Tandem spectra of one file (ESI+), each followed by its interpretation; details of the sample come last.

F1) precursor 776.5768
184.073 -- 22 = C5H15NO4P+
568.505 -- 16
692.497 -- 25
744.553 -- 37 = C41H79NO8P+ loss of CH4O
751.571 -- 87
776.579 -- 100 = C42H83NO9P+ precursor
Best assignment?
Ion formula probably C42H83NO9P+. Class: Glycerophospholipids. This scan alone may not settle the call. (p = 0.76). tR 369 s.

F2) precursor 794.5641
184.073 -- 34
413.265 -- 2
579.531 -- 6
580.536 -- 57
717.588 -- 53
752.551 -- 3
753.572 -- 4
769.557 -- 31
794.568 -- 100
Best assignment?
Ion formula probably C45H81NO8P+. This scan alone may not settle the call. tR 373 s.

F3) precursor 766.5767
163.112 -- 4 = C11H15O+
165.090 -- 18 = C10H13O2+
177.090 -- 3
184.072 -- 49 = C5H15NO4P+
185.074 -- 3
191.106 -- 3
205.121 -- 4
219.137 -- 2
429.371 -- 100 = C29H49O2+
579.533 -- 7 = C37H71O4+
580.537 -- 27
581.540 -- 26
623.501 -- 4
624.502 -- 5
625.507 -- 45
707.467 -- 2
732.546 -- 5
733.550 -- 5
749.551 -- 4
Identity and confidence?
Ion formula probably C44H81NO7P+. This scan alone may not settle the call. (p = 0.68). tR 376 s.

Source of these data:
Run type: pooled QC
Project: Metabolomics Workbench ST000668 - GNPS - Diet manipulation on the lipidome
Keywords: Metabolomics Workbench, ST000668, MS analysis
